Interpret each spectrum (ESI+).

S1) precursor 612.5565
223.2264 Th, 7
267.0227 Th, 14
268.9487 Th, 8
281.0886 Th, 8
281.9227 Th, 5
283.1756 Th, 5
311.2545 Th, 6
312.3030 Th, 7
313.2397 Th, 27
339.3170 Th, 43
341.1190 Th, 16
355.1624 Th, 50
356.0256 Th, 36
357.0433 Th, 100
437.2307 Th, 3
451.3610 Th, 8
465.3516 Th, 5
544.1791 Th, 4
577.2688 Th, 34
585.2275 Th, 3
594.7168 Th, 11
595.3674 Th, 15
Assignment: Best ion formula, uncertain: C37H74NO5+. Much of the strong signal is not assigned to this ion. Observed at 426 s.

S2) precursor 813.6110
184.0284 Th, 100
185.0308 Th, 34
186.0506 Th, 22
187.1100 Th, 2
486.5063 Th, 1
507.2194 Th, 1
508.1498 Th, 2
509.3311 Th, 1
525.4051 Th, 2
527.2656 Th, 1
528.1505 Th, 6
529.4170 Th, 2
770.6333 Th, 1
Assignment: Best ion formula, uncertain: C45H86N2O8P+. Observed at 890 s.

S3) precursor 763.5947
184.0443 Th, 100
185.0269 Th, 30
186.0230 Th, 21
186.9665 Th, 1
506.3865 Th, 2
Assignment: Best ion formula, uncertain: C41H84N2O8P+. Observed at 898 s.

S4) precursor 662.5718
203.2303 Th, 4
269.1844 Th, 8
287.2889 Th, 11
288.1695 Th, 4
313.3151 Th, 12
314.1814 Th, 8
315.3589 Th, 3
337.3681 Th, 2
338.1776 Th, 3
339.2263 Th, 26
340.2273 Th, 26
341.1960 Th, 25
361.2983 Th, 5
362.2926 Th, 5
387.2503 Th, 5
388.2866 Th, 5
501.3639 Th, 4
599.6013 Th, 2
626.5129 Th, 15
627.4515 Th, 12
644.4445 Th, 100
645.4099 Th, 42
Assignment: Best ion formula, uncertain: C41H76NO5+. This scan alone may not settle the call. Much of the strong signal is not assigned to this ion. Observed at 965 s.

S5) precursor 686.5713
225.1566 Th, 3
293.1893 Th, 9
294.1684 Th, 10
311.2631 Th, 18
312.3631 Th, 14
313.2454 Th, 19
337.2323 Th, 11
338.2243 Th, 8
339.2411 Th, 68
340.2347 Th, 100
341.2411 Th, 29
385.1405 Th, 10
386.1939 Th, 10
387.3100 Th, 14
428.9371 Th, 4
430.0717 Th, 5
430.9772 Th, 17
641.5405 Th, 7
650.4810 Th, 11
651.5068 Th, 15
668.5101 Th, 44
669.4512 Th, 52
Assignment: Best ion formula, uncertain: C43H76NO5+. Much of the strong signal is not assigned to this ion. Observed at 946 s.

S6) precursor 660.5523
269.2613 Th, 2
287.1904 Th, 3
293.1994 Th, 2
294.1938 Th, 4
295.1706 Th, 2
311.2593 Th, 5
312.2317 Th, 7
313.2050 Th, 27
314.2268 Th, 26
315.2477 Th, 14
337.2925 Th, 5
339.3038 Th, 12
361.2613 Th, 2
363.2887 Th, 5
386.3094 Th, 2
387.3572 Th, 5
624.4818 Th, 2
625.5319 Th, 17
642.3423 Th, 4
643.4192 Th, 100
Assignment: Best ion formula, uncertain: C41H74NO5+. This scan alone may not settle the call. Much of the strong signal is not assigned to this ion. Observed at 950 s.

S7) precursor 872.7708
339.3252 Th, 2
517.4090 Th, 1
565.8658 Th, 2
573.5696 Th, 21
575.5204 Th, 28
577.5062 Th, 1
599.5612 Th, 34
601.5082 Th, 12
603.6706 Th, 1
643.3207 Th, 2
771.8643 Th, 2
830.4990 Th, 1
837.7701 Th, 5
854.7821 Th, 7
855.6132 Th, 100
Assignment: Best ion formula, uncertain: C55H102NO6+. This scan alone may not settle the call. Much of the strong signal is not assigned to this ion. Observed at 447 s.

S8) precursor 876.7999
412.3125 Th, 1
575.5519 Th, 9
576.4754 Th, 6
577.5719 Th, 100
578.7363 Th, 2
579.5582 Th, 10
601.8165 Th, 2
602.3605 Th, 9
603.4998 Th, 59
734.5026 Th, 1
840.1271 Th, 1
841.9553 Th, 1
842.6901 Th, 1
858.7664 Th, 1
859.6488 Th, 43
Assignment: Best ion formula, uncertain: C55H106NO6+. This scan alone may not settle the call. Observed at 548 s.

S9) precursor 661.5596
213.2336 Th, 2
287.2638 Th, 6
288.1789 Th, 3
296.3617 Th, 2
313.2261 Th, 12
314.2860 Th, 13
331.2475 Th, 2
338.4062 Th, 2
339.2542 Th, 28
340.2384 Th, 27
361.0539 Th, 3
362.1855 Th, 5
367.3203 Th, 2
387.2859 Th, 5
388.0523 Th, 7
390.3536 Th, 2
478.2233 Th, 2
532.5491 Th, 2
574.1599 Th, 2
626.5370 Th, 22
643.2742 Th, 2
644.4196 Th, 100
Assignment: Best ion formula, uncertain: C41H74NO5+. The selected precursor is its M+1 isotope peak. Observed at 966 s.

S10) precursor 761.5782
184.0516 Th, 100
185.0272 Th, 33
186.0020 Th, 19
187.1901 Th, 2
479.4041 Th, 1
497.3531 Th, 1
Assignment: Best ion formula, uncertain: C41H82N2O8P+. Observed at 822 s.

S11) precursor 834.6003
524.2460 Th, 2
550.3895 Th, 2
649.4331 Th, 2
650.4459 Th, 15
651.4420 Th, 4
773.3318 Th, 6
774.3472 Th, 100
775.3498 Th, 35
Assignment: Best ion formula, uncertain: C46H86NNaO8P+. This ion alone may not settle the call. Much of the strong signal is not assigned to this ion. Observed at 897 s.

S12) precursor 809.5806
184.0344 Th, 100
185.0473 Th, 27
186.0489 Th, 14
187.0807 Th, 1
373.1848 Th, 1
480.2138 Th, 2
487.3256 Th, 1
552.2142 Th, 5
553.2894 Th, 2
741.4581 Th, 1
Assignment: Best ion formula, uncertain: C45H82N2O8P+. This scan alone may not settle the call. Observed at 743 s.

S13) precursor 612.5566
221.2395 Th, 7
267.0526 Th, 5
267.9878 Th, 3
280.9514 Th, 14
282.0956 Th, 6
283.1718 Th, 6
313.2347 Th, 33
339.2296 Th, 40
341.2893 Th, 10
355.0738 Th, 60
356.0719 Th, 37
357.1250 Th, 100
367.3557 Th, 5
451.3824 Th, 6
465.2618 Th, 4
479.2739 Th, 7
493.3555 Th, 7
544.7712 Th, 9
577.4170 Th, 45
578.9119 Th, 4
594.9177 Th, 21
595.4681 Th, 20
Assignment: Best ion formula, uncertain: C37H74NO5+. This scan alone may not settle the call. Much of the strong signal is not assigned to this ion. Observed at 490 s.

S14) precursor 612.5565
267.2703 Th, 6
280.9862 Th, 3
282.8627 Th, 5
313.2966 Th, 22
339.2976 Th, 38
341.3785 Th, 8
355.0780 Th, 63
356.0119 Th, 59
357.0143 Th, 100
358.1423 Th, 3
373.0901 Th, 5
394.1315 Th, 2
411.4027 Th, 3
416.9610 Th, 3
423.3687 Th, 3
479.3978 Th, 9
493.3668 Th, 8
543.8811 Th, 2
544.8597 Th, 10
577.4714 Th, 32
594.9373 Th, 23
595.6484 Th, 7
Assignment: Best ion formula, uncertain: C37H74NO5+. This scan alone may not settle the call. Much of the strong signal is not assigned to this ion. Observed at 552 s.

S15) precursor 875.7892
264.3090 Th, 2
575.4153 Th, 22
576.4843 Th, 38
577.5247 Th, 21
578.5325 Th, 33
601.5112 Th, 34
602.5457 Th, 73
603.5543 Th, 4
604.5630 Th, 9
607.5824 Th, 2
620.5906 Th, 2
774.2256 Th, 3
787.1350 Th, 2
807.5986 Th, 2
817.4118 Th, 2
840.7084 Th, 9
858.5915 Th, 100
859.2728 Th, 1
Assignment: Best ion formula, uncertain: C55H104NO6+. The selected precursor is its M+1 isotope peak. Estimated probability 0.70. Observed at 507 s.

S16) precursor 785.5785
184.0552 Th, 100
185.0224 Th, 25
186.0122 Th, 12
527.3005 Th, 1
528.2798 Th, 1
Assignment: Best ion formula, uncertain: C43H82N2O8P+. This scan alone may not settle the call. Much of the strong signal is not assigned to this ion. Observed at 781 s.

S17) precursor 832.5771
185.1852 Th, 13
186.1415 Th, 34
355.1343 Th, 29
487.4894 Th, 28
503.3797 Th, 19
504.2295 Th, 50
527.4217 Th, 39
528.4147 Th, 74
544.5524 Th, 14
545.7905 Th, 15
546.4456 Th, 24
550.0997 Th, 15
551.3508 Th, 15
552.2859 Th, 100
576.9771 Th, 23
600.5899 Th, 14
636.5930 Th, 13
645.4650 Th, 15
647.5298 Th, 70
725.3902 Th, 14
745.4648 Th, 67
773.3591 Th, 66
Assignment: A weak lead: PC 40:8, C48H81NO8P, [M]+. The selected precursor is its M+2 isotope peak. Estimated probability 0.54. Observed at 709 s.

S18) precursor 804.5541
184.0402 Th, 100 C11H6NO2+
476.4104 Th, 1
496.1618 Th, 2
550.3218 Th, 1
620.4672 Th, 2
621.4955 Th, 1
743.2596 Th, 1
744.3233 Th, 24
745.3771 Th, 11
Assignment: C46H79NO8P+; most likely C46H78NO8P as [M+H]+. No structure assigned. This scan alone may not settle the call. Estimated probability 0.70. Observed at 698 s.

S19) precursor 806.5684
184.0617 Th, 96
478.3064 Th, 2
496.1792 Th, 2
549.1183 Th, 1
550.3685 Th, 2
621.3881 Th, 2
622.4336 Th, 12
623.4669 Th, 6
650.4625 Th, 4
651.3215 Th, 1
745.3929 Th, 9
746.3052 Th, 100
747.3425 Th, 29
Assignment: Best ion formula, uncertain: C46H81NO8P+. This scan alone may not settle the call. Much of the strong signal is not assigned to this ion. Observed at 801 s.

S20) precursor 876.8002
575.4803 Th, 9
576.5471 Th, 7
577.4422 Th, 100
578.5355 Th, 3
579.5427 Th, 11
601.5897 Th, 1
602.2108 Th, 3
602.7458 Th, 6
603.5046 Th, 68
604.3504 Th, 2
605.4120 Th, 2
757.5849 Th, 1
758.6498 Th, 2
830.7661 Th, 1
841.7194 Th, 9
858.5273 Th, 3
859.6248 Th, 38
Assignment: Best ion formula, uncertain: C55H106NO6+. Much of the strong signal is not assigned to this ion. Observed at 409 s.

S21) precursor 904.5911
264.9601 Th, 13 C3H6O12P+
292.2214 Th, 8
490.5981 Th, 15
575.8182 Th, 3
601.6837 Th, 7
602.8658 Th, 11
603.6396 Th, 29 C42H83O+
604.5430 Th, 100 C35H75NO4P+
749.2803 Th, 17
836.4025 Th, 13
885.4101 Th, 8
886.9062 Th, 16
Assignment: Best ion formula, uncertain: C47H87NO13P+. Estimated probability 0.44. Observed at 833 s.

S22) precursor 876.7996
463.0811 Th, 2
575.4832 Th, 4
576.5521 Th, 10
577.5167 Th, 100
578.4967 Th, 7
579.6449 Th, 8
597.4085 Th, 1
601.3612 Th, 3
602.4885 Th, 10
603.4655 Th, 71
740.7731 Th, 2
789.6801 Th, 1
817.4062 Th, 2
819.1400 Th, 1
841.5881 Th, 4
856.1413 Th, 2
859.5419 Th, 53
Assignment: Best ion formula, uncertain: C55H106NO6+. Observed at 614 s.

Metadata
Organism or sample type: Mus musculus
Mass spectrometer: LTQ-FT Thermo Scientific
Preparation in this study: Lipid droplets isolated from mouse liver, lipids extracted, diluted 1:50 for TG and 1:3 for phospholipids; reverse-phase C18 UHPLC (Hypersil GOLD) with positive ESI on LTQ-FT Ultra.
Genotype: wild type
Treatment: fed high-fat diet
Method: phospholipid positive mode LC-MS, FT-ICR
Material: hepatocyte lipid droplets
Study: MetaboLights MTBLS26 - GNPS Lipidomic analysis of lipid droplets from murine hepatocytes reveals distinct signatures for nutritional stress.
Tags: murine
